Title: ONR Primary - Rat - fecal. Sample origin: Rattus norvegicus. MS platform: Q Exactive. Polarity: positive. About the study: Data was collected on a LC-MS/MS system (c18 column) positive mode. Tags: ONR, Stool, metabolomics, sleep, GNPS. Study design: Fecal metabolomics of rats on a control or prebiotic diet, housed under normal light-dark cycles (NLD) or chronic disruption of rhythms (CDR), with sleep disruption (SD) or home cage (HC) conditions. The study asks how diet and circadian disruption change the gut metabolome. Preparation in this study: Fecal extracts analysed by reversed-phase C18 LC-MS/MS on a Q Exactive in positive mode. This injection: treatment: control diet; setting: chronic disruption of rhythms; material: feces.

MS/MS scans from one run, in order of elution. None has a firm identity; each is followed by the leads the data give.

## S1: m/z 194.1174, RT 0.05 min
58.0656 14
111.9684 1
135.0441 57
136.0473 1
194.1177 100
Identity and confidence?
[M]+ of C11H16NO2; a weak lead is (4-carboxyphenyl)methyl-trimethylazanium, C[N+](C)(C)Cc1ccc(C(=O)O)cc1 or something close to it. Confidence 0.52.
Fragment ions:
58.0656 C3H8N+
135.0441 C8H7O2+
194.1177 C11H16NO2+ (precursor)
Possible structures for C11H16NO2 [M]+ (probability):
(4-carboxyphenyl)methyl-trimethylazanium, C[N+](C)(C)Cc1ccc(C(=O)O)cc1 0.48
(3-carboxyphenyl)methyl-trimethylazanium, C[N+](C)(C)Cc1cccc(C(=O)O)c1 0.06
not listed 0.46

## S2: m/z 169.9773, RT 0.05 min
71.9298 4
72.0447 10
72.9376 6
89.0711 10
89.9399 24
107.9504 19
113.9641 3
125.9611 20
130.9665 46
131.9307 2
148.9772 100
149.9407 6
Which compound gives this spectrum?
Likely inorganic or metal-containing ion. Confidence 0.80.

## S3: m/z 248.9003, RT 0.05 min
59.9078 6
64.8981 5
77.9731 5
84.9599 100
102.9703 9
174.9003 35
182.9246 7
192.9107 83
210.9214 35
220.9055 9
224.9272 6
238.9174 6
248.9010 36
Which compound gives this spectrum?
Likely inorganic or metal-containing ion. Confidence 0.80.

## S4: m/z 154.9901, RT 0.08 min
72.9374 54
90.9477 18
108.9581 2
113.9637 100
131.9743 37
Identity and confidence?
Likely inorganic or metal-containing ion. Confidence 0.80.

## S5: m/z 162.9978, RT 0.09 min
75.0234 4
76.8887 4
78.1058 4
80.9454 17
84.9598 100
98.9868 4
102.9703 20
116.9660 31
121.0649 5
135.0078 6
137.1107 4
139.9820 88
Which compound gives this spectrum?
Likely inorganic or metal-containing ion. This scan alone may not settle the call. Confidence 0.78.

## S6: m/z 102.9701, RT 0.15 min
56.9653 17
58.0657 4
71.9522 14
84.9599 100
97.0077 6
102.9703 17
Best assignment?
Likely inorganic or metal-containing ion. Confidence 0.80.

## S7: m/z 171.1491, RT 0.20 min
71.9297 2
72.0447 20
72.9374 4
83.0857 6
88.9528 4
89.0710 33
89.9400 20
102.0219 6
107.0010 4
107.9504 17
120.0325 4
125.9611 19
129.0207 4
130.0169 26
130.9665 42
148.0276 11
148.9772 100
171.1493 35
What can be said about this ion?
Best ion formula, uncertain: C9H19N2O+. Some main peaks are unassigned, so the spectrum may be mixed.

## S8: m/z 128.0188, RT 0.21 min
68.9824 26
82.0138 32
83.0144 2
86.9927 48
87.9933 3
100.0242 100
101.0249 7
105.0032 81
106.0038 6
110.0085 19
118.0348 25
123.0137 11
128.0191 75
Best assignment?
Likely magnesium adduct ion: MgC3H6NO3+. Confidence 0.73.

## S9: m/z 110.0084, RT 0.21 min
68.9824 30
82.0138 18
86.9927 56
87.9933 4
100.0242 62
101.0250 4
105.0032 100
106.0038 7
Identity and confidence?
Likely magnesium adduct ion: MgC3H4NO2+. Confidence 0.96.

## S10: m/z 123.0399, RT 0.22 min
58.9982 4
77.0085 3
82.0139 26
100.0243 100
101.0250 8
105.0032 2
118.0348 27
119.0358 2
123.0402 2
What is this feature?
Likely magnesium adduct ion: MgC4H7N2O+. Confidence 0.89.

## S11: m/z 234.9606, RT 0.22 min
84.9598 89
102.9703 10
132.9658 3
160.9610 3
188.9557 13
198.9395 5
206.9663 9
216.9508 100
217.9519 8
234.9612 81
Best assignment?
Likely inorganic or metal-containing ion. Confidence 0.80.

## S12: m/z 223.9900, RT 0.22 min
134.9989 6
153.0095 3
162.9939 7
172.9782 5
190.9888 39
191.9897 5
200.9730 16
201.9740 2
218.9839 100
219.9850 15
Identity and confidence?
Likely metal adduct ion. Confidence 0.58.

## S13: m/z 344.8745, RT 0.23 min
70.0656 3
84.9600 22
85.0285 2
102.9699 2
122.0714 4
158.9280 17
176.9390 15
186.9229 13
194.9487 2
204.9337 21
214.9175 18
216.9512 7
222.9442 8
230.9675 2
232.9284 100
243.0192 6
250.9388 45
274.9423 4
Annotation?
Likely inorganic or metal-containing ion. Confidence 0.80.

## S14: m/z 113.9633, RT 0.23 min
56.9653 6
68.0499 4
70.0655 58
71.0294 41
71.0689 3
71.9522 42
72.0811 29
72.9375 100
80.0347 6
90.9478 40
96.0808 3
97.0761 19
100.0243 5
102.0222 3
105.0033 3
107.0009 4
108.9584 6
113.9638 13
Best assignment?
Likely iron adduct ion: FeC2H4NO+. Confidence 0.97.

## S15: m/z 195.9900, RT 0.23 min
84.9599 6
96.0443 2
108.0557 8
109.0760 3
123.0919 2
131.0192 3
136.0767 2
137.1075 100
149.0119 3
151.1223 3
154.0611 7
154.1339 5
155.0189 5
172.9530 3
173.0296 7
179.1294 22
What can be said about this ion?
No formula scored well. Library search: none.

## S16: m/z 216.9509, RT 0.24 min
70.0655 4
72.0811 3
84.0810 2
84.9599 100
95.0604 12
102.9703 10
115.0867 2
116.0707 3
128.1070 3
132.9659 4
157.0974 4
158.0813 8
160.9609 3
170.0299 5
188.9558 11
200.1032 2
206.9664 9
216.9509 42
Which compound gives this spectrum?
Likely inorganic or metal-containing ion. This scan alone may not settle the call. Confidence 0.78.

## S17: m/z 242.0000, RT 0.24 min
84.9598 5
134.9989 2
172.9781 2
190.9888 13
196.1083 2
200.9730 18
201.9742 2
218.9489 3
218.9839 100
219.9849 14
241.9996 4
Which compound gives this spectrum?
Likely inorganic or metal-containing ion. Confidence 0.80.

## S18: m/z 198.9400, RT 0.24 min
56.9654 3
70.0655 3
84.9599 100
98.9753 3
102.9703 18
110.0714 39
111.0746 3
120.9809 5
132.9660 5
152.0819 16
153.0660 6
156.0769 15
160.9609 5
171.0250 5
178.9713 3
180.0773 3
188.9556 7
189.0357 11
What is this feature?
Likely calcium adduct ion: CaCH3O9+. Confidence 0.62.

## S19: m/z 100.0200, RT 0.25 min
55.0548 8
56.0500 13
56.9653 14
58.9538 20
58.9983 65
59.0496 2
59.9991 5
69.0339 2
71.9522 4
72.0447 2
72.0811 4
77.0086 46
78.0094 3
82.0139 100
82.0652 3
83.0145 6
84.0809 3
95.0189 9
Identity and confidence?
No formula scored well. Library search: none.

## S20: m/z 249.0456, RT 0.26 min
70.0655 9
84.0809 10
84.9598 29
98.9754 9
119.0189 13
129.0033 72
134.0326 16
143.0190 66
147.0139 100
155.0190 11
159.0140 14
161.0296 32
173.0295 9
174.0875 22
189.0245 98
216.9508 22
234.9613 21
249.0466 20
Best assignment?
Mass differences fit C2H4O2 to 189.0245. No formula scored well. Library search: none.

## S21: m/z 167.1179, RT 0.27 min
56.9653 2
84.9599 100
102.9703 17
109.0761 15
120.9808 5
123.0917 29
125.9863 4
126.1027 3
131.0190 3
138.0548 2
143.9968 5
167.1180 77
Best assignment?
Best ion formula, uncertain: C9H15N2O+. This scan alone may not settle the call.

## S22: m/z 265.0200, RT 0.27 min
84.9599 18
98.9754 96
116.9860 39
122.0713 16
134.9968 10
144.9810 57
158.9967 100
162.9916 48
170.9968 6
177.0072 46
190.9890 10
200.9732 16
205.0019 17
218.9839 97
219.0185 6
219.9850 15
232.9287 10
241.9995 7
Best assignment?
Likely calcium adduct ion: CaC11H13O3S+. Confidence 0.53.

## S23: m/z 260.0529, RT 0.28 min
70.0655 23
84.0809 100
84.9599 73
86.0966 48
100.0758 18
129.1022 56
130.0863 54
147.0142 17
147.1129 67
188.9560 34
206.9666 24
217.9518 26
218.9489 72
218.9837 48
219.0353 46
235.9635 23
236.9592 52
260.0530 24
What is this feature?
Best ion formula, uncertain: C11H11NNaO5+. This ion alone may not settle the call. Some main peaks are unassigned, so the spectrum may be mixed.

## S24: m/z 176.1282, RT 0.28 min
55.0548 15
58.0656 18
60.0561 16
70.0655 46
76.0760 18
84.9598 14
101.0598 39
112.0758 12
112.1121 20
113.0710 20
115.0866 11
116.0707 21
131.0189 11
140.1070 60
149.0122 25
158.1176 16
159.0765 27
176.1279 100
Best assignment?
Tentatively 5-(2-hydroxypropylamino)pentanoic acid, CC(O)CNCCCCC(=O)O (C8H17NO3, [M+H]+). Confidence 0.60.
Fragment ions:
55.0548 C4H7+
58.0656 C3H8N+
70.0655 C4H8N+
76.0760 C3H10NO+
101.0598 C5H9O2+
112.0758 C6H10NO+
112.1121 C7H14N+
116.0707 C5H10NO2+
140.1070 C8H14NO+
158.1176 C8H16NO2+
176.1279 C8H18NO3+ (precursor)
Possible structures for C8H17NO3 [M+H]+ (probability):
5-(2-hydroxypropylamino)pentanoic acid, CC(O)CNCCCCC(=O)O 0.60
5-(3-hydroxypropylamino)pentanoic acid, O=C(O)CCCCNCCCO 0.09
not listed 0.31

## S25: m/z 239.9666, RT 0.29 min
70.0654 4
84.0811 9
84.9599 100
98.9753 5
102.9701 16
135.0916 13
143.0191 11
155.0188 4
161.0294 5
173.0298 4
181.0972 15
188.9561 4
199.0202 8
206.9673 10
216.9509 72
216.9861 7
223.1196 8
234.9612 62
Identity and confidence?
Likely inorganic or metal-containing ion. Confidence 0.80.
